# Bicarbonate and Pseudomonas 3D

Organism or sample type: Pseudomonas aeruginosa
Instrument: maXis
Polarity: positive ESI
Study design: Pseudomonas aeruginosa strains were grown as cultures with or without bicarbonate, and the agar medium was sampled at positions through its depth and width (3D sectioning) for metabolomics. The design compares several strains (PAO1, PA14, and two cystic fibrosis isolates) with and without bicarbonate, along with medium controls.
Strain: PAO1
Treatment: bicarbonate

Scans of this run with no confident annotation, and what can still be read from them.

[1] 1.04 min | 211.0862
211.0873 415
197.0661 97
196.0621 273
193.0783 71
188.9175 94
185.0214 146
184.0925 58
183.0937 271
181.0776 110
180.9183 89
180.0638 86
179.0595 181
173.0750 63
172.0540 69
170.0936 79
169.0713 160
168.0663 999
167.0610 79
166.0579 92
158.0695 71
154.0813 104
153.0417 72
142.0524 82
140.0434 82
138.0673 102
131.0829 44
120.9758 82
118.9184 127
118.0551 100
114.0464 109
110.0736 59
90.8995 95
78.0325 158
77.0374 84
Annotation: Ion C13H11N2O+, likely [M+H]+ of C13H10N2O; structure open. Much of the strong signal is not assigned to this ion.

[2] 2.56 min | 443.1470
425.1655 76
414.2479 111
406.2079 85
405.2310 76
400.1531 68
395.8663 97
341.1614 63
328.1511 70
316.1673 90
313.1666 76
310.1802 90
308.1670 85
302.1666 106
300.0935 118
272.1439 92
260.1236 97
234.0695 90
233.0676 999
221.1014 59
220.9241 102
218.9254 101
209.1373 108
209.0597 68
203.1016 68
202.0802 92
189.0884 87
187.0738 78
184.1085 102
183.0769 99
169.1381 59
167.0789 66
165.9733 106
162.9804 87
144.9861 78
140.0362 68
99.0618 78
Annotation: Ion formula probably C26H20N4NaO2+. This ion alone may not settle the call.
Peaks:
183.0769 C11H12NaO+
209.0597 C14H9O2+
233.0676 C13H10N2NaO+
272.1439 C20H18N+ loss of C6H2N3NaO2

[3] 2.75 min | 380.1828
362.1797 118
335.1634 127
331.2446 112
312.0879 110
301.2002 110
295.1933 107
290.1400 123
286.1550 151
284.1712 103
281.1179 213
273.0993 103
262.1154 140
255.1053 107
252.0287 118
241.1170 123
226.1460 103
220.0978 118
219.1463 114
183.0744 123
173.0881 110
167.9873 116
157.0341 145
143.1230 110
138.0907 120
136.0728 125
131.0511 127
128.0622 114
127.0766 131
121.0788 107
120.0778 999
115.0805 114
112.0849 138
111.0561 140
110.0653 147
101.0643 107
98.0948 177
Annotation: By mass alone: 111.0561 C5H7N2O+.

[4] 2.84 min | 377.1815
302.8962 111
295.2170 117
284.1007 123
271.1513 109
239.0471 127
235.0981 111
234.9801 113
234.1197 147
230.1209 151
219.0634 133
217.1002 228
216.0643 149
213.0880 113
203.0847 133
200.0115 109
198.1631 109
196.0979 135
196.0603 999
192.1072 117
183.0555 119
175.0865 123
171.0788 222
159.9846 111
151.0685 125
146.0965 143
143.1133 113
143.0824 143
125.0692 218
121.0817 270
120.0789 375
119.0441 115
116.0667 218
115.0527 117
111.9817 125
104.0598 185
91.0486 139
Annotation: By mass alone: 146.0965 C10H12N+.

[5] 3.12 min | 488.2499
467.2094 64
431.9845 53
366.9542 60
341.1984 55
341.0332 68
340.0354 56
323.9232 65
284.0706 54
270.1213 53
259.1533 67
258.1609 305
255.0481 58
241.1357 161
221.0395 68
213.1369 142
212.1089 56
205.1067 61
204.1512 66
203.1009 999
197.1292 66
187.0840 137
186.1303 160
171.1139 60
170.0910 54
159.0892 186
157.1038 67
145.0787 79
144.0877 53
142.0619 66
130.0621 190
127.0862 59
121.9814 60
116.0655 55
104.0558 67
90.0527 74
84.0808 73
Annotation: Ion formula probably C24H34N5O6+. This ion alone may not settle the call.
Peaks:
84.0808 C5H10N+
127.0862 C6H11N2O+
142.0619 C5H8N3O2+
170.0910 C7H12N3O2+
197.1292 C10H17N2O2+
213.1369 C14H17N2+
258.1609 C15H20N3O+
341.1984 C19H25N4O2+ loss of C5H9NO4

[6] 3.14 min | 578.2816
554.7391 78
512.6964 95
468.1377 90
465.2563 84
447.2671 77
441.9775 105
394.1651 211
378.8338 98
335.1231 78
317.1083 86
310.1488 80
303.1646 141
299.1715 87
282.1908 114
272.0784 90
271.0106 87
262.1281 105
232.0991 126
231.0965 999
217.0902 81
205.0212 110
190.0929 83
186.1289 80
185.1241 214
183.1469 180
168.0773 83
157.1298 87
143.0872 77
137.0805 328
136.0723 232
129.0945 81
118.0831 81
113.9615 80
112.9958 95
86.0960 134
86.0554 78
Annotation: Ion formula probably C27H40N5O9+. This scan alone may not settle the call.
Peaks:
86.0960 C5H12N+
136.0723 C3H10N3O3+
137.0805 C5H13O4+
168.0773 C7H10N3O2+
190.0929 C5H12N5O3+
231.0965 C9H15N2O5+
272.0784 C12H10N5O3+
303.1646 C12H23N4O5+
335.1231 C16H19N2O6+

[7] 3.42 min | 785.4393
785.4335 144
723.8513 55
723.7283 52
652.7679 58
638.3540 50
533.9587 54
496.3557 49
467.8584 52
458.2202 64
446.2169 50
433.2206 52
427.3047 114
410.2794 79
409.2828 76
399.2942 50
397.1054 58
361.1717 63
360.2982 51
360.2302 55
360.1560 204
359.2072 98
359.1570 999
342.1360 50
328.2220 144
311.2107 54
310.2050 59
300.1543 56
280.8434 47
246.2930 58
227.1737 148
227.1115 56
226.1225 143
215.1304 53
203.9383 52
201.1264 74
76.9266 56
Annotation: Ion C35H61N8O12+, likely [M+H]+ of C35H60N8O12; structure open. This scan alone may not settle the call.
Peaks:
201.1264 C14H17O+
226.1225 C15H16NO+
227.1115 C8H19O7+
311.2107 C20H27N2O+
410.2794 C25H36N3O2+
785.4335 C35H61N8O12+ (precursor)

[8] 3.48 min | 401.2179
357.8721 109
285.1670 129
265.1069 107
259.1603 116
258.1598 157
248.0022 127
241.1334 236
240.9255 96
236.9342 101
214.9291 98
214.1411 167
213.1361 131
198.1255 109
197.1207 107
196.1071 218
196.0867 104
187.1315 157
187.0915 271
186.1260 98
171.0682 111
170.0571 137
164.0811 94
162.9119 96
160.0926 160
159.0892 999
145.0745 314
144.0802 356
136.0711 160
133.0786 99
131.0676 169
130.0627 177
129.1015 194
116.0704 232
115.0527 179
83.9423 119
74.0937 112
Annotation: [M+H]+ of C21H28N4O4; a weak lead is CC(C)C(NC(=O)C(N)Cc1c[nH]c2ccccc12)C(=O)N1CCCC1C(=O)O or something close to it. Class: Carboxylic acids and derivatives. This scan alone may not settle the call.
Ranked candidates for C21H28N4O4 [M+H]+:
CC(C)C(NC(=O)C(N)Cc1c[nH]c2ccccc12)C(=O)N1CCCC1C(=O)O 0.68
not listed 0.32
Peaks:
116.0704 C5H10NO2+
129.1015 C6H13N2O+
136.0711 C3H10N3O3+
144.0802 C10H10N+
145.0745 C9H9N2+
164.0811 C8H10N3O+
171.0682 C11H9NO+•
186.1260 C13H16N+
196.0867 C12H10N3+
196.1071 C9H14N3O2+
197.1207 C14H15N+•
241.1334 C15H17N2O+ loss of C6H12N2O3
258.1598 C15H20N3O+ loss of C6H9NO3
265.1069 C12H15N3O4+•
285.1670 C13H23N3O4+•

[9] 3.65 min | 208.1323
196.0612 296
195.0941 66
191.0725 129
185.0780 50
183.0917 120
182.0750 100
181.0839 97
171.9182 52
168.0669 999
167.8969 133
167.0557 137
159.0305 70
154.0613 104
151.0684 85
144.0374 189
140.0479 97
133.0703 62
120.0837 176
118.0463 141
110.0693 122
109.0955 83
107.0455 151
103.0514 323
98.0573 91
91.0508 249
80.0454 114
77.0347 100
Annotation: Ion formula probably C12H18NO2+. Much of the strong signal is not assigned to this ion.

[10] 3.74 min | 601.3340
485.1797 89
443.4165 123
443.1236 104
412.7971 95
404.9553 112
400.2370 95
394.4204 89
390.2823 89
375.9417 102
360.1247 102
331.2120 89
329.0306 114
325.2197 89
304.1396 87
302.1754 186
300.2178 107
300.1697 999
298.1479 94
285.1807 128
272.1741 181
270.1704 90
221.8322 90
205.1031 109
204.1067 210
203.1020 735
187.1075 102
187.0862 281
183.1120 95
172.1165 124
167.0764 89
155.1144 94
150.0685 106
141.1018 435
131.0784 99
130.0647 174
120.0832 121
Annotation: Ion C30H45N6O7+, likely [M+H]+ of C30H44N6O7; structure open. Class: Polypeptides. This scan alone may not settle the call.
Ranked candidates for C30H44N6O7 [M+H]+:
CC(C)CC(N)C(=O)NC(Cc1c[nH]c2ccccc12)C(=O)NC(C(=O)N1CCCC1C(=O)NC(CO)C(=O)O)C(C)C (in silico) 0.12
CCC(C)C(N)C(=O)NC(Cc1c[nH]c2ccccc12)C(=O)NC(C(=O)N1CCCC1C(=O)NC(CO)C(=O)O)C(C)C (in silico) 0.04
not listed 0.84
Peaks:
130.0647 C9H8N+
141.1018 C7H13N2O+
150.0685 C9H10O2+•
183.1120 C9H15N2O2+
187.0862 C11H11N2O+
187.1075 C8H15N2O3+
203.1020 C8H15N2O4+
272.1741 C16H22N3O+
300.1697 C17H22N3O2+
390.2823 C20H40NO6+

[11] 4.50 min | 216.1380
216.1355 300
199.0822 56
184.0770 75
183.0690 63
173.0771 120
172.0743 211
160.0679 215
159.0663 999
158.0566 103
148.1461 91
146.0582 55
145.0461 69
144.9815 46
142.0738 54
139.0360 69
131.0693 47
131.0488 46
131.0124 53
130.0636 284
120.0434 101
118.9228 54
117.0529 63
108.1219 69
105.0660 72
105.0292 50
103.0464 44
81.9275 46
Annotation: The ion is C14H18NO+. This scan alone may not settle the call. Much of the strong signal is not assigned to this ion.

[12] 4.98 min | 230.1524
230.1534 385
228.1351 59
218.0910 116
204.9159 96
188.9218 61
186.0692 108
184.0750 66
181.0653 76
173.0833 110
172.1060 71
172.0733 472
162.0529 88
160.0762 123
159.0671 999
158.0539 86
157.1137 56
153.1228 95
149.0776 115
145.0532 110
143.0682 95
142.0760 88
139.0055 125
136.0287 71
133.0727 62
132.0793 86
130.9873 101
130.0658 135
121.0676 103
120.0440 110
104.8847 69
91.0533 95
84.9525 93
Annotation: Ion formula probably C15H20NO+. Class: Quinolines and derivatives.
Ranked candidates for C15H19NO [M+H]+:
2-hexyl-1H-quinolin-4-one, CCCCCCc1cc(=O)c2ccccc2[nH]1 (in silico) 0.11
not listed 0.89
Peaks:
91.0533 C7H7+ loss of C8H13NO
120.0440 C7H6NO+ loss of C8H14
130.0658 C9H8N+ loss of C6H12O
132.0793 C9H10N+ loss of C6H10O
145.0532 C9H7NO+•
159.0671 C10H9NO+•
160.0762 C10H10NO+ loss of C5H10
173.0833 C11H11NO+•
230.1534 C15H20NO+ (precursor)

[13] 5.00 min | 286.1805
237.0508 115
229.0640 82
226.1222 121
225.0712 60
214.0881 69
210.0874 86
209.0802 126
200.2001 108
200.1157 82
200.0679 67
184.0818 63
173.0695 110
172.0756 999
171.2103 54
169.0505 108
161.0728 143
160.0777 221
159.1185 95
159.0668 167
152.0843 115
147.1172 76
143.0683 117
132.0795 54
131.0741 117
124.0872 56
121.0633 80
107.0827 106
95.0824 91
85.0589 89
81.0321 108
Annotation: Ion C18H24NO2+, likely [M+H]+ of C18H23NO2; structure open.
Peaks:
81.0321 C5H5O+
121.0633 C8H9O+ loss of C10H15NO
147.1172 C11H15+ loss of C7H9NO2
159.0668 C10H9NO+•
172.0756 C11H10NO+ loss of C7H14O
226.1222 C15H16NO+ loss of C3H8O

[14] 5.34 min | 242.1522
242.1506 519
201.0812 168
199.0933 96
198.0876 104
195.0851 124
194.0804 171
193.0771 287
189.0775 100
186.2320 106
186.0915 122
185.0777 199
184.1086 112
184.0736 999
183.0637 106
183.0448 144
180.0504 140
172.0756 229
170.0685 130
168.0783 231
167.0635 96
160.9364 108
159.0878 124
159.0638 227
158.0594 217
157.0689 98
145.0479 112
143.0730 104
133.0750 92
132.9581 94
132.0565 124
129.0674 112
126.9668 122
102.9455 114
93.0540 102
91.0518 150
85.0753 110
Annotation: By mass alone: 93.0540 C3H9O3+.

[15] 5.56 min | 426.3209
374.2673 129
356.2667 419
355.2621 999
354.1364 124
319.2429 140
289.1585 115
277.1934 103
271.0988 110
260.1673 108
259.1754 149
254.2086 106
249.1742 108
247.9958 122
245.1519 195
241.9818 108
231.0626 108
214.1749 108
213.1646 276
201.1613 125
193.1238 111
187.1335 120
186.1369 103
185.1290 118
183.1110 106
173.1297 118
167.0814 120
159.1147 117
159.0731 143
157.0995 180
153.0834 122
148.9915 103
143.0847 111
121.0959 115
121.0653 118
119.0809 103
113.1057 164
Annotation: Likely cholic acid, CC(CCC(=O)O)C1CCC2C3C(O)CC4CC(O)CCC4(C)C3CC(O)C12C or a close isomer (C24H40O5, [M+NH4]+). Much of the strong signal is not assigned to this ion.

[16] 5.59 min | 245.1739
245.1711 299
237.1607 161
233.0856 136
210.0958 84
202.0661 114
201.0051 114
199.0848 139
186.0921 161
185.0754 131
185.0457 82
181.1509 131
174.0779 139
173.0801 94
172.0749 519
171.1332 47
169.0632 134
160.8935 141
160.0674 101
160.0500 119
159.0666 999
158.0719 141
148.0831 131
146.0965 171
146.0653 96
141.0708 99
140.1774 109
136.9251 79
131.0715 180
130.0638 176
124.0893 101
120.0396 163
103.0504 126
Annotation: Unknown.
